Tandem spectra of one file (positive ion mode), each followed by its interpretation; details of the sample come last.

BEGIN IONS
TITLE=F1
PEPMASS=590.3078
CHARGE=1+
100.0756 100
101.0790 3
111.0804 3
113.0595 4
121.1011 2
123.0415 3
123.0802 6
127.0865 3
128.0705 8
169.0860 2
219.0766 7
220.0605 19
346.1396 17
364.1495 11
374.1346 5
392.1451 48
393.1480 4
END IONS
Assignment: Candidate ion formulas, none certain: C30H44N3O9+, score 0.09. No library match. RT = 7.4 min

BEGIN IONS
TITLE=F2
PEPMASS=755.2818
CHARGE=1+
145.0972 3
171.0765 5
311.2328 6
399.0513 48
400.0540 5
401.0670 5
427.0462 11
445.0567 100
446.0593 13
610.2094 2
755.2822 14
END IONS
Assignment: Candidate ion formulas, none certain: C29H47N4O19+, score 0.10. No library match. RT = 7.5 min

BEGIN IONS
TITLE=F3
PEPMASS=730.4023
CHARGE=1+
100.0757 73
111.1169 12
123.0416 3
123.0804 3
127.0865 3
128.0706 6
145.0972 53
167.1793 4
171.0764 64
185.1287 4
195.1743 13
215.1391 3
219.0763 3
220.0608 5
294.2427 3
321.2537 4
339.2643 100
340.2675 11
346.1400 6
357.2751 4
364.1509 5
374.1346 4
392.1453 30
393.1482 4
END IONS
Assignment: Tentatively Nocardimicin A, CCCCCCCCCC(OC(=O)C(CCCCN(O)C(C)=O)NC(=O)c1coc(-c2ccccc2O)n1)C(C)C(=O)NC1CCCCN(O)C1=O or a related isomer (C37H55N5O10, [M+H]+). Likely class: Carboxylic acids and derivatives. (p = 0.52). RT = 7.6 min.
Possible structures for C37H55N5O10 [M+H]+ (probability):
  Nocardimicin A, CCCCCCCCCC(OC(=O)C(CCCCN(O)C(C)=O)NC(=O)c1coc(-c2ccccc2O)n1)C(C)C(=O)NC1CCCCN(O)C1=O 30%
  none of these 70%
Annotated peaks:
  364.1509 C17H22N3O6+
  357.2751 C19H37N2O4+
  346.1400 C17H20N3O5+
  339.2643 C19H35N2O3+
  321.2537 C19H33N2O2+
  195.1743 C13H23O+
  185.1287 C9H17N2O2+
  171.0764 C7H11N2O3+
  167.1793 C12H23+
  145.0972 C6H13N2O2+
  128.0706 C6H10NO2+
  111.1169 C8H15+
  100.0757 C5H10NO+

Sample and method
Species: Streptomyces sp.
MS platform: Q Exactive
This injection: time: 14 days; extract: methanol; medium: ISP-2 agar; material: culture extract; method: C18 reversed phase, positive mode DDA, Q Exactive
Dataset: 100 actinobacteria strains in ISP-2 media
